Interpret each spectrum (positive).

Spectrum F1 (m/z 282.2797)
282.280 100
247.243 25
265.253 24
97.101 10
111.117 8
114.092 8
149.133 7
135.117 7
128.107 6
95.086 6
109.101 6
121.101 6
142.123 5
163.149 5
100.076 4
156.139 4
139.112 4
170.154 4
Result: Tentatively the lipid FA 18:1 amide (C18H35NO, [M+H]+). RT 174 s.
Peak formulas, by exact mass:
- 95.086 C7H11+
- 97.101 C7H13+
- 100.076 C5H10NO+
- 109.101 C8H13+
- 111.117 C8H15+
- 114.092 C6H12NO+
- 121.101 C9H13+
- 128.107 C7H14NO+
- 135.117 C10H15+
- 139.112 C9H15O+
- 142.123 C8H16NO+
- 149.133 C11H17+
- 156.139 C9H18NO+
- 170.154 C10H20NO+
- 247.243 C18H31+
- 265.253 C18H33O+
- 282.280 precursor

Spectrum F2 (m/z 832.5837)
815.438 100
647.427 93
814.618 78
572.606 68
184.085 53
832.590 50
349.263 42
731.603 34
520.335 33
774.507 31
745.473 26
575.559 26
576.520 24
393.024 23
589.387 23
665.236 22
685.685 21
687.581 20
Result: Tentative composition C46H84NNaO8P+. RT 970 s.

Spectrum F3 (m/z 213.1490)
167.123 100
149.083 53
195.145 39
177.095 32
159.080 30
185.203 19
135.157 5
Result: The ion is C12H21O3+. This scan alone may not settle the call. Some main peaks are unassigned, so the spectrum may be mixed. RT 421 s.

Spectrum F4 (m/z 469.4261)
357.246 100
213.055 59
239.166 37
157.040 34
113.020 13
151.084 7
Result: Tentative composition C29H57O4+. This scan alone may not settle the call. Some main peaks are unassigned, so the spectrum may be mixed. RT 1061 s.

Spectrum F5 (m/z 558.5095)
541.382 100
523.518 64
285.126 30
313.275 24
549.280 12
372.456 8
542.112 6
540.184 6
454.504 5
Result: Tentative composition C33H68NO5+. Some main peaks are unassigned, so the spectrum may be mixed. RT 1340 s.

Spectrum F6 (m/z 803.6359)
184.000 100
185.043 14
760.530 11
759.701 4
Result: Tentative composition C45H89NO8P+. What was isolated is the M+1 isotope of that ion. RT 1383 s.

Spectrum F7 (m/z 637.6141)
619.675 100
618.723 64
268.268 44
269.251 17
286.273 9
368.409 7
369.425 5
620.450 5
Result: Tentative composition C41H81O4+. Some main peaks are unassigned, so the spectrum may be mixed. RT 1569 s.

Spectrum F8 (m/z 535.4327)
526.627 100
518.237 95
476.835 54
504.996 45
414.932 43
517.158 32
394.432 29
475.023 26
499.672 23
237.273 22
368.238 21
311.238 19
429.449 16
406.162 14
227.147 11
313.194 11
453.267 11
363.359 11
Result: Tentative composition C28H59N2O7+. Another ion of the same compound would help confirm this. Some main peaks are unassigned, so the spectrum may be mixed. RT 590 s.

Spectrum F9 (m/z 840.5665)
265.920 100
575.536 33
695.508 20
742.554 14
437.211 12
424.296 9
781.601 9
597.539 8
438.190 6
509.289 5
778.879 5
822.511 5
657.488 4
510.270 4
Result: Tentative composition C46H81NO10P+. What was isolated is the M+2 isotope of that ion. RT 847 s.

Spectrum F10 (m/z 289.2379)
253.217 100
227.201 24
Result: Tentative composition C16H33O4+. RT 425 s.
Ranked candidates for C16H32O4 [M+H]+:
- 10,16-dihydroxyhexadecanoic acid, O=C(O)CCCCCCCCC(O)CCCCCCO 0.10
- Diethylene glycol monolaurate, CCCCCCCCCCCC(=O)OCCOCCO 0.03
- something else 0.87
Peak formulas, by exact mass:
- 227.201 C14H27O2+
- 253.217 C16H29O2+

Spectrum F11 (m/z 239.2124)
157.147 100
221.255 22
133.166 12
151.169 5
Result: Ranked ion formulas (unconfirmed): C14H27N2O+ (score 0.39, explains 39%). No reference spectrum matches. RT 253 s.

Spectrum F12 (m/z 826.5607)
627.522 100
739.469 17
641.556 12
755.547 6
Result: Tentative composition C45H81NO10P+. RT 1086 s.
Peak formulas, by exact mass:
- 627.522 C37H71O7+

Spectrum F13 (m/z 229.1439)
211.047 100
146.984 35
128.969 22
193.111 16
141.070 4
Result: The ion is C12H21O4+. This scan alone may not settle the call. Some main peaks are unassigned, so the spectrum may be mixed. RT 226 s.

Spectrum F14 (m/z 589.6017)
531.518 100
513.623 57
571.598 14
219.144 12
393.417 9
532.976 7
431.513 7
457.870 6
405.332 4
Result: Reads as inorganic or metal-containing ion. RT 1216 s.

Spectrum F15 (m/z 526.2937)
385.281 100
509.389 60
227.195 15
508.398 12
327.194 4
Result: Tentative composition C27H45NO7P+. RT 403 s.

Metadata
Source: Homo sapiens
Instrument: LTQ Orbitrap Velos
Treatment: mock infection
Material: cells
Strain: HEK293T-ACE2
Study: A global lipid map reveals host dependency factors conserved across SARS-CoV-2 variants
